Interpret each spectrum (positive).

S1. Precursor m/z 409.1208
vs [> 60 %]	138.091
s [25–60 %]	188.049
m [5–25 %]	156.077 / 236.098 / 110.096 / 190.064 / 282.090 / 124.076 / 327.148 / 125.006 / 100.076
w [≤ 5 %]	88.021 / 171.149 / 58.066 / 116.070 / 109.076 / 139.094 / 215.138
Tentative formulas, best first: C22H21N2O4S+ 0.54. The first would be C22H20N2O4S as [M+H]+. Under C22H21N2O4S+: peaks explained: 327.148 C22H19N2O+, 282.090 C20H12NO+, 190.064 C14H8N+, 138.091 C8H12NO+, 125.006 C6H5OS+, 124.076 C7H10NO+, 116.070 C5H10NO2+, 110.096 C7H12N+, 100.076 C5H10NO+, 88.021 C3H6NS+, 58.066 C3H8N+. Observed at 0.5 min.

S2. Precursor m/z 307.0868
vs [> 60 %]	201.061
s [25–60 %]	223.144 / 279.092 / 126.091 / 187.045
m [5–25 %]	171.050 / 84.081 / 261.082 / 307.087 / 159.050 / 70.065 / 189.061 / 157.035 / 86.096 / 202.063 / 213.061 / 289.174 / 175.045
Precursor loses CO to 279.092, CH2O2 to 261.082. Fragments with one fitting formula: 86.096 C5H12N+, 84.081 C5H10N+, 70.065 C4H8N+. Observed at 0.4 min.

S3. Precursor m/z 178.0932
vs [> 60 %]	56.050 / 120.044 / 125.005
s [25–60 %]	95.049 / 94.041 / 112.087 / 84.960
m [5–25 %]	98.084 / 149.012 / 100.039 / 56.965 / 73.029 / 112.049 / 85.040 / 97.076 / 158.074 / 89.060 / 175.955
Fragments with one fitting formula: 112.087 C5H10N3+, 97.076 C5H9N2+, 95.049 C6H7O+, 85.040 C3H5N2O+. Observed at 0.4 min.

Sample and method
Organism: Homo sapiens
Acquired on: Q Exactive
Study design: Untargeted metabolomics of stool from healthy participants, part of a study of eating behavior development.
Extract: ethanol-water (9:1)
Material: stool
Clinical group: healthy
Method: C18 RP-UHPLC, Q Exactive, positive mode
Title: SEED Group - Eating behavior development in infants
